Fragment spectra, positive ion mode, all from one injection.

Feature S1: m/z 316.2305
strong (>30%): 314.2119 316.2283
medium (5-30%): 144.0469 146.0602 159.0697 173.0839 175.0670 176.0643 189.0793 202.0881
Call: Tentative composition C20H30NO2+. This scan alone may not settle the call. tR 5.2 min.

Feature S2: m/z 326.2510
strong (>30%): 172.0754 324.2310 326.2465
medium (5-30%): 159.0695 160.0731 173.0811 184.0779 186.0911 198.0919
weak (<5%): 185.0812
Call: Likely formula C22H31NO ([M+H]+, ion C22H32NO+). tR 5.3 min.

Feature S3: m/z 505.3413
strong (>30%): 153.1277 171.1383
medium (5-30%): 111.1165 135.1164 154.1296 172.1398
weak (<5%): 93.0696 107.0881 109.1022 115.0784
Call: [M+H]+ of C26H48O9; probably Rha-C10-C10, CCCCCCCC(CC(=O)O)OC(=O)CC(CCCCCCC)OC1OC(C)C(O)C(O)C1O or a near isomer. (p = 0.80). tR 5.3 min.
Peak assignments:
  111.1165 C8H15+
  135.1164 C10H15+
  153.1277 C10H17O+
  171.1383 C10H19O2+
Possible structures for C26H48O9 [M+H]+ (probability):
  Rha-C10-C10, CCCCCCCC(CC(=O)O)OC(=O)CC(CCCCCCC)OC1OC(C)C(O)C(O)C1O (0.80)
  not listed (0.20)

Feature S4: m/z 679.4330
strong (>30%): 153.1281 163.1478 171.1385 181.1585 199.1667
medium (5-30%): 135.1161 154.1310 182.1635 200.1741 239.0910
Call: Tentatively CCCCCCCCCC(CC(=O)OC(CCCCCCC)CC(=O)O)OC1OC(C)C(O)C(O)C1OC1OC(C)C(O)C(O)C1O or a related isomer (C34H62O13, [M+H]+). Likely class: Fatty Acyls. (p = 0.52). tR 5.4 min.
Peak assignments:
  135.1161 C10H15+
  153.1281 C10H17O+
  163.1478 C12H19+
  171.1385 C10H19O2+
  181.1585 C12H21O+
  239.0910 C12H15O5+
Possible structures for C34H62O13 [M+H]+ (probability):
  CCCCCCCCCC(CC(=O)OC(CCCCCCC)CC(=O)O)OC1OC(C)C(O)C(O)C1OC1OC(C)C(O)C(O)C1O (0.18)
  CCCCCCCCCC(CC(=O)O)OC(=O)CC(CCCCCCC)OC1OC(C)C(O)C(O)C1OC1OC(C)C(O)C(O)C1O (0.14)
  not listed (0.68)

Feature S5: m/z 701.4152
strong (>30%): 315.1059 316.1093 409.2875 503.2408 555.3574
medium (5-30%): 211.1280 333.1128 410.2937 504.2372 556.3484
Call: Tentatively CCCCCCCCCC(CC(=O)O)OC(=O)CC(CCCCCCC)OC1OC(C)C(O)C(O)C1OC1OC(C)C(O)C(O)C1O or a related isomer (C34H62O13, [M+Na]+). Likely class: Fatty Acyls. (p = 0.52). tR 5.4 min.
Peak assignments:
  211.1280 C10H20NaO3+
  409.2875 C22H42NaO5+
  503.2408 C22H40NaO11+ (loss of C12H22O2)
  555.3574 C30H51O9+ (loss of C4H11NaO4)
Possible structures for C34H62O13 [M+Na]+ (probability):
  CCCCCCCCCC(CC(=O)O)OC(=O)CC(CCCCCCC)OC1OC(C)C(O)C(O)C1OC1OC(C)C(O)C(O)C1O (0.38)
  not listed (0.62)

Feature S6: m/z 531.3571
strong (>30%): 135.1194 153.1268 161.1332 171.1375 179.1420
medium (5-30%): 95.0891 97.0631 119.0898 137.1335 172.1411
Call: Likely formula C28H50O9 ([M+H]+, ion C28H51O9+). (p = 0.91). tR 5.6 min.
Peak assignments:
  97.0631 C6H9O+
  137.1335 C10H17+
  153.1268 C10H17O+
  161.1332 C12H17+
  171.1375 C10H19O2+
  179.1420 C12H19O+
Possible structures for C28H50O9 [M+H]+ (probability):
  CCCCCCC=CCC(CC(=O)OC(CCCCCCC)CC(=O)O)OC1OC(C)C(O)C(O)C1O (0.30)
  CCCCCCC=CCC(CC(=O)O)OC(=O)CC(CCCCCCC)OC1OC(C)C(O)C(O)C1O (in silico) (0.05)
  not listed (0.65)

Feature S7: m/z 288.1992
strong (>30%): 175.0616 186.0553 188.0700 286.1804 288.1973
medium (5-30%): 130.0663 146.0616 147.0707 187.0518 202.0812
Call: Probably not a sample metabolite as such: calcium adduct ion, CaC17H30N+. (p = 0.56). tR 5.6 min.

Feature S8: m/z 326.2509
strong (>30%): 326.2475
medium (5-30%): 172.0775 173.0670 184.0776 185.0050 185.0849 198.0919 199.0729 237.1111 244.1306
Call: Tentative composition C22H32NO+. This scan alone may not settle the call. tR 5.7 min.

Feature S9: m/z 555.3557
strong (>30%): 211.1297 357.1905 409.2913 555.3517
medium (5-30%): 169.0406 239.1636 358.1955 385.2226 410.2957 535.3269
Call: Tentatively CCCCCCCCCC(CC(=O)O)OC(=O)CC(CCCCCCC)OC1OC(C)C(O)C(O)C1O or a related isomer (C28H52O9, [M+Na]+). (p = 0.51). tR 5.7 min.
Peak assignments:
  211.1297 C10H20NaO3+
  409.2913 C22H42NaO5+ (loss of C6H10O4)
  555.3517 C28H52NaO9+ precursor
Possible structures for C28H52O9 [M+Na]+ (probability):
  CCCCCCCCCC(CC(=O)O)OC(=O)CC(CCCCCCC)OC1OC(C)C(O)C(O)C1O (0.41)
  CCCCCCCCCC(CC(=O)OC(CCCCCCC)CC(=O)O)OC1OC(C)C(O)C(O)C1O (0.14)
  not listed (0.45)

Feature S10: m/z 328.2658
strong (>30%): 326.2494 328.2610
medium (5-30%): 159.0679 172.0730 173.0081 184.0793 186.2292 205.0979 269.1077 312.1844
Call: Tentative composition C22H34NO+. This scan alone may not settle the call. tR 5.7 min.

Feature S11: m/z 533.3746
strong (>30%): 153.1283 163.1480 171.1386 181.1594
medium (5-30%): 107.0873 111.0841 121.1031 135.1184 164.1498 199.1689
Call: Tentatively CCCCCCCCCC(CC(=O)OC(CCCCCCC)CC(=O)O)OC1OC(C)C(O)C(O)C1O or a related isomer (C28H52O9, [M+H]+). Likely class: Fatty Acyls. (p = 0.52). tR 5.8 min.
Peak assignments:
  107.0873 C8H11+
  135.1184 C10H15+
  153.1283 C10H17O+
  163.1480 C12H19+
  171.1386 C10H19O2+
  181.1594 C12H21O+
  199.1689 C12H23O2+
Possible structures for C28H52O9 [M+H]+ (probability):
  CCCCCCCCCC(CC(=O)OC(CCCCCCC)CC(=O)O)OC1OC(C)C(O)C(O)C1O (0.26)
  CCCCCCCCCC(CC(=O)O)OC(=O)CC(CCCCCCC)OC1OC(C)C(O)C(O)C1O (0.18)
  not listed (0.56)

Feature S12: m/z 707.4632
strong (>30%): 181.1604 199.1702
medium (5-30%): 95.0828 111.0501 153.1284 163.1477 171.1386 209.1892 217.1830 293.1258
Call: Tentative composition C36H67O13+. This scan alone may not settle the call. (p = 0.71). tR 5.9 min.
Peak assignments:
  153.1284 C10H17O+
  163.1477 C12H19+
  171.1386 C10H19O2+
  181.1604 C12H21O+
  199.1702 C12H23O2+
  209.1892 C14H25O+
  293.1258 C12H21O8+
Possible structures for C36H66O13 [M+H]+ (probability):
  CCCCCCCCCC(CC(=O)O)OC(=O)CC(CCCCCCCCC)OC1OC(C)C(O)C(O)C1OC1OC(C)C(O)C(O)C1O (0.13)
  not listed (0.87)

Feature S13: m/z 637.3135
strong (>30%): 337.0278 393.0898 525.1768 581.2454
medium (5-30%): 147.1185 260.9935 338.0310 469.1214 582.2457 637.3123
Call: Tentative composition C33H51O8P2+. (p = 0.58). tR 6.2 min.
Peak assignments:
  147.1185 C11H15+
  393.0898 C15H23O8P2+
  469.1214 C21H27O8P2+ (loss of C12H24)
  525.1768 C25H35O8P2+ (loss of C8H16)
  581.2454 C29H43O8P2+ (loss of C4H8)
  637.3123 C33H51O8P2+ precursor
Possible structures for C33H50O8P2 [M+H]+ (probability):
  CC(C)(C)c1ccc(OP2(=O)OCC3(CO2)COP(=O)(Oc2ccc(C(C)(C)C)cc2C(C)(C)C)OC3)c(C(C)(C)C)c1 (0.47)
  not listed (0.53)

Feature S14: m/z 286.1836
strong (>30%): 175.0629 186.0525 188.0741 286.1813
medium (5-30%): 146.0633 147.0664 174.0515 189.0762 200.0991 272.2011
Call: Tentative composition C18H24NO2+. This scan alone may not settle the call. Much of the strong signal is not assigned to this ion. tR 6.4 min.

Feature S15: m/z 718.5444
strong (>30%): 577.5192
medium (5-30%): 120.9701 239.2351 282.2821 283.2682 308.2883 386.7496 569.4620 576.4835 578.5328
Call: Tentative composition C39H77NO8P+. This scan alone may not settle the call. (p = 0.69). tR 6.4 min.
Peak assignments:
  120.9701 C2H2O4P+
  239.2351 C16H31O+
  282.2821 C18H36NO+
  569.4620 C37H61O4+ (loss of C2H16NO4P)
  577.5192 C37H69O4+ (loss of C2H8NO4P)
  578.5328 C33H73NO4P+ (loss of C6H4O4)

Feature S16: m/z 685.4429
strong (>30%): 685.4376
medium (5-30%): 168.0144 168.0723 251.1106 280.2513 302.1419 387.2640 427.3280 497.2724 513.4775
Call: Tentative composition C42H63NaO4P+. Another ion of the same compound would help confirm this. tR 6.4 min.

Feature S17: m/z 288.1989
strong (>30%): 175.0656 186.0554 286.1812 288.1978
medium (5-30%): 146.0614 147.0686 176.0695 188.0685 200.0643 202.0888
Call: Probably not a sample metabolite as such: calcium adduct ion, CaC17H30N+. (p = 0.56). tR 6.6 min.

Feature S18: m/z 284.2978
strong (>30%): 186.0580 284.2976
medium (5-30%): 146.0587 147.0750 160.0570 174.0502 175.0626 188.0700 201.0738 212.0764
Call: Tentative composition C18H38NO+. This scan alone may not settle the call. Much of the strong signal is not assigned to this ion. tR 6.6 min.

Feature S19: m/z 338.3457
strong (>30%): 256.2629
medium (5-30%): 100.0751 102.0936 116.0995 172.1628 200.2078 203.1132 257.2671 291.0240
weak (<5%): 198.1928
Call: Tentative composition C22H44NO+. This scan alone may not settle the call. (p = 0.63). tR 6.9 min.
Peak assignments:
  100.0751 C5H10NO+
  256.2629 C16H34NO+ (loss of C6H10)

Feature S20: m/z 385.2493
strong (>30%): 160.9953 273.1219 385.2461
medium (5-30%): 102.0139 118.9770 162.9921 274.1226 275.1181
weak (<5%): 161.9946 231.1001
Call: Likely formula C19H36N4S2 ([M+H]+, ion C19H37N4S2+). (p = 0.71). tR 7.1 min.
Peak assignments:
  273.1219 C11H21N4S2+ (loss of C8H16)
  385.2461 C19H37N4S2+ precursor
Possible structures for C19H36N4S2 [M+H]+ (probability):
  6-(dioctylamino)-1H-1,3,5-triazine-2,4-dithione, CCCCCCCCN(CCCCCCCC)c1nc(=S)[nH]c(=S)[nH]1 (0.10)
  6-[bis(2-ethylhexyl)amino]-1H-1,3,5-triazine-2,4-dithione, CCCCC(CC)CN(CC(CC)CCCC)c1nc(=S)[nH]c(=S)[nH]1 (0.06)
  not listed (0.84)

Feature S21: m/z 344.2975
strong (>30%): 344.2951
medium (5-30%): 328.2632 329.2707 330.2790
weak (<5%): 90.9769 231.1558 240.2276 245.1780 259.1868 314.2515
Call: Tentative composition C23H38NO+. This scan alone may not settle the call. (p = 0.69). tR 7.3 min.
Peak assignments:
  314.2515 C21H32NO+ (loss of C2H6)
  328.2632 C22H34NO+ (loss of CH4)
  330.2790 C22H36NO+ (loss of CH2)
  344.2951 C23H38NO+ precursor

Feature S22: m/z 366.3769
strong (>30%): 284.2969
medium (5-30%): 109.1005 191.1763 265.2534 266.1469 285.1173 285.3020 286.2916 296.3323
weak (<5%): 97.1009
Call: [M+H]+ of C24H47NO; probably N-cyclohexyloctadecanamide, CCCCCCCCCCCCCCCCCC(=O)NC1CCCCC1 or a near isomer. (p = 0.75). tR 7.3 min.
Peak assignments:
  97.1009 C7H13+
  109.1005 C8H13+
  265.2534 C18H33O+ (loss of C6H15N)
  284.2969 C18H38NO+ (loss of C6H10)
  296.3323 C20H42N+ (loss of C4H6O)
Possible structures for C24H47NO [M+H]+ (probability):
  N-cyclohexyloctadecanamide, CCCCCCCCCCCCCCCCCC(=O)NC1CCCCC1 (0.75)
  not listed (0.25)

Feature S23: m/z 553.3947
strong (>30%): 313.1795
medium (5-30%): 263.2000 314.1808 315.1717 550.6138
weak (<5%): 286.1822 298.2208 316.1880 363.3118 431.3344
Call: Tentative composition C30H58NaO5S+. (p = 0.67). tR 7.6 min.
Possible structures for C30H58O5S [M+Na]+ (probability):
  Didodecyl 3,3'-sulphinylbispropionate, CCCCCCCCCCCCOC(=O)CC[S+]([O-])CCC(=O)OCCCCCCCCCCCC (0.35)
  not listed (0.65)

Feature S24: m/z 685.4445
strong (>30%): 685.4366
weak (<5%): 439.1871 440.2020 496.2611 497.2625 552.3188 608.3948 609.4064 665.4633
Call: Tentative composition C42H63NaO4P+. Another ion of the same compound would help confirm this. tR 8.4 min.

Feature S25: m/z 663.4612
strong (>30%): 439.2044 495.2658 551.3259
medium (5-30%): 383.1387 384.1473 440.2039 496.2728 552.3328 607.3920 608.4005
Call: [M+H]+ of C42H63O4P, probably Tris(2,4-di-tert-butylphenyl)phosphate, CC(C)(C)c1ccc(OP(=O)(Oc2ccc(C(C)(C)C)cc2C(C)(C)C)Oc2ccc(C(C)(C)C)cc2C(C)(C)C)c(C(C)(C)C)c1. (p = 0.83). tR 8.6 min.
Peak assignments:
  383.1387 C22H24O4P+
  439.2044 C26H32O4P+
  495.2658 C30H40O4P+ (loss of C12H24)
  551.3259 C34H48O4P+ (loss of C8H16)
  607.3920 C38H56O4P+ (loss of C4H8)
Possible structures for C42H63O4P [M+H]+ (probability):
  Tris(2,4-di-tert-butylphenyl)phosphate, CC(C)(C)c1ccc(OP(=O)(Oc2ccc(C(C)(C)C)cc2C(C)(C)C)Oc2ccc(C(C)(C)C)cc2C(C)(C)C)c(C(C)(C)C)c1 (0.83)
  not listed (0.17)

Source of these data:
Organism: Pseudomonas aeruginosa
Instrument: microTOF LC
Preparation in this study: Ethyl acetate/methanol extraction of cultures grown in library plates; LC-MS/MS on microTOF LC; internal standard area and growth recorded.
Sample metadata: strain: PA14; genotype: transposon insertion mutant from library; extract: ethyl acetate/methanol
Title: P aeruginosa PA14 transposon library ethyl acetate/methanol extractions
Keywords: proteomics
